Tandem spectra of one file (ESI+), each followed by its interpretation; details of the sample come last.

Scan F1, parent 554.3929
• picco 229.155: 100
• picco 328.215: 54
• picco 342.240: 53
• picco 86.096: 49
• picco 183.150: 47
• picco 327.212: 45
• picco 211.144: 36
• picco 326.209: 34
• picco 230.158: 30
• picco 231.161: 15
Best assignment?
Ion C28H52N5O6+, likely [M+H]+ of C28H51N5O6; structure open. Estimated probability 0.83. Retention time: 339 s.
Peaks: 342.240 C17H32N3O4+ | 229.155 C11H21N2O3+ | 211.144 C11H19N2O2+ | 183.150 C10H19N2O+ | 86.096 C5H12N+

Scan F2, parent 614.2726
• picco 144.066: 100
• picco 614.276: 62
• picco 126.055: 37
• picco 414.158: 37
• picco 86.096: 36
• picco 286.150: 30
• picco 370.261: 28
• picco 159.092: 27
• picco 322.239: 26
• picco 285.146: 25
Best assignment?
Small ions: 159.092 C10H11N2+, 144.066 C6H10NO3+, 126.055 C6H8NO2+, 86.096 C5H12N+. Possible markers: 159.092 (tryptophan immonium), 86.096 (leucine or isoleucine immonium). Formula: undetermined. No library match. Retention time: 341 s.

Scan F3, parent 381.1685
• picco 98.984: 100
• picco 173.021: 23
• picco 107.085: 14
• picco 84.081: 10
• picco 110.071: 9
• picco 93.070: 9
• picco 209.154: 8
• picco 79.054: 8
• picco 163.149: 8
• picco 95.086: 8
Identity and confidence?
Small ions: 163.149 C12H19+, 110.071 C5H8N3+, 107.085 C8H11+, 95.086 C7H11+, 93.070 C7H9+, 84.081 C5H10N+, 79.054 C6H7+. Formula: undetermined. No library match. Retention time: 340 s.

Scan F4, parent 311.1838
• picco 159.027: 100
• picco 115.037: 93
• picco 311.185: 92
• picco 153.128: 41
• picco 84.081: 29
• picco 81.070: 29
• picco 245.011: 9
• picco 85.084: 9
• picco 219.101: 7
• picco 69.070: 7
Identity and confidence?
Small ions: 153.128 C10H17O+, 84.081 C5H10N+, 81.070 C6H9+, 69.070 C5H9+. Possible markers: 84.081 (lysine or pipecolate immonium). Formula: undetermined. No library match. Retention time: 342 s.

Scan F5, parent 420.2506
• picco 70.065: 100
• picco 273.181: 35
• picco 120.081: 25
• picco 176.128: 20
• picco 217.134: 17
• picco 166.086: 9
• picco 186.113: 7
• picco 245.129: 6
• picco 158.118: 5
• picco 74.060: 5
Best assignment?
Ion formula probably C22H34N3O5+. Estimated probability 0.65. Retention time: 339 s.
Candidates for C22H33N3O5 [M+H]+, with the chance of each: 0.12 CCCCOCC(N)C(=O)N1CCCC1C(=O)NC(Cc1ccccc1)C(=O)OC | 0.06 COC(=O)C(Cc1ccccc1)NC(=O)C1CCCN1C(=O)C(O)C(N)CC(C)C | 0.82 something else
Peaks: 273.181 C13H25N2O4+ | 245.129 C14H17N2O2+ | 217.134 C13H17N2O+ | 186.113 C9H16NO3+ | 176.128 C8H18NO3+ | 166.086 C9H12NO2+ | 158.118 C8H16NO2+ | 120.081 C8H10N+ | 74.060 C3H8NO+ | 70.065 C4H8N+

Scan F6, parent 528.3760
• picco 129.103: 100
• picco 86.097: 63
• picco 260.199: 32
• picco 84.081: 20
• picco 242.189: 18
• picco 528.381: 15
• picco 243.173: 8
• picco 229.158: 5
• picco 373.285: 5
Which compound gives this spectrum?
Small ions: 86.097 C5H12N+, 84.081 C5H10N+. Possible markers: 86.097 (leucine or isoleucine immonium), 84.081 (lysine or pipecolate immonium). Formula: undetermined. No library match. Retention time: 341 s.

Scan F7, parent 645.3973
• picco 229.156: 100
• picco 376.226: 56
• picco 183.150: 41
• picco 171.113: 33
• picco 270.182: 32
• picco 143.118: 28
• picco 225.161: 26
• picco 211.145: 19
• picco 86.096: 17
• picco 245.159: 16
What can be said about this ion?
Ion formula probably C33H53N6O7+. Estimated probability 0.61. Retention time: 339 s.
Candidates for C33H52N6O7 [M+H]+, with the chance of each: 0.14 CC(C)CC1NC(=O)C(C(C)C)NC(=O)C(CCCCN)NC(=O)C(C(C)C)OC(=O)C(Cc2ccccc2)NC(=O)CNC1=O (in silico) | 0.86 something else
Peaks: 229.156 C11H21N2O3+ | 225.161 C12H21N2O2+ | 211.145 C11H19N2O2+ | 183.150 C10H19N2O+ | 171.113 C8H15N2O2+ | 143.118 C7H15N2O+ | 86.096 C5H12N+

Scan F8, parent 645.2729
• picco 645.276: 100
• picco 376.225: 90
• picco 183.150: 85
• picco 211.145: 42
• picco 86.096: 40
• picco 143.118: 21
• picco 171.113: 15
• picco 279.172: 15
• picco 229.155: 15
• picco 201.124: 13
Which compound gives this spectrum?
Small ions: 171.113 C8H15N2O2+, 143.118 C7H15N2O+, 86.096 C5H12N+. Possible markers: 86.096 (leucine or isoleucine immonium). Formula: undetermined. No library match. Retention time: 340 s.

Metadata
Organism: Streptomyces coelicolor
Instrument: Orbitrap ID-X
Preparation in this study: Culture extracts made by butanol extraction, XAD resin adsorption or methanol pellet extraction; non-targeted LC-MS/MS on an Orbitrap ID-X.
Run details: method: Orbitrap ID-X LC-MS/MS; extract: butanol
Study: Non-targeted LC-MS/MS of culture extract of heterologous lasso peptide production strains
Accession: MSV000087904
